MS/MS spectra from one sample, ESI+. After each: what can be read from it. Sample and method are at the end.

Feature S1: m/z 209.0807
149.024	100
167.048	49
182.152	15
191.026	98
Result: Best ion formula, uncertain: C11H13O4+. Much of the strong signal is not assigned to this ion. Observed at 708 s.

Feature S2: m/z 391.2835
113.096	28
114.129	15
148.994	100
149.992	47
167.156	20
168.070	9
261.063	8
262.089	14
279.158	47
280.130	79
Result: Best ion formula, uncertain: C24H39O4+. Much of the strong signal is not assigned to this ion. Observed at 818 s.

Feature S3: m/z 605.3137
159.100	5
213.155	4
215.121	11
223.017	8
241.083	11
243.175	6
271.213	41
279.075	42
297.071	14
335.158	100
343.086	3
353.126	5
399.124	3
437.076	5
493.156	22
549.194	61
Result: The ion is C33H51O6P2+. This scan alone may not settle the call. Much of the strong signal is not assigned to this ion. Observed at 1215 s.

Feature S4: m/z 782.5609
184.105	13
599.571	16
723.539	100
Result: The ion is C42H82NNaO8P+. This scan alone may not settle the call. Observed at 1222 s.

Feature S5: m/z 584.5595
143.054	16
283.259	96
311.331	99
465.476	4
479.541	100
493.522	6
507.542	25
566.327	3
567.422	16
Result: Best ion formula, uncertain: C36H74NO4+. Confidence 0.76. Observed at 1532 s.
Peak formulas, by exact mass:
311.331 = C21H43O+

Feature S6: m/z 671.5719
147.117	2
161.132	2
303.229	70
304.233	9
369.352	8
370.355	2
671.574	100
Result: A weak lead: CE 18:2, C45H76O2, [M+Na]+. Confidence 0.57. Observed at 1722 s.
Peak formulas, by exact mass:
303.229 = C18H32NaO2+
369.352 = C27H45+
671.574 = precursor

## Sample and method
Sample origin: Homo sapiens
Preparation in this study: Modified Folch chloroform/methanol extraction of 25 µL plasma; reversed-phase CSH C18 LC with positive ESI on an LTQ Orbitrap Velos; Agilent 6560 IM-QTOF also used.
Sample metadata: method: LC-MS positive mode, Orbitrap Velos, CSH column; material: plasma; extract: modified Folch chloroform/methanol
Dataset: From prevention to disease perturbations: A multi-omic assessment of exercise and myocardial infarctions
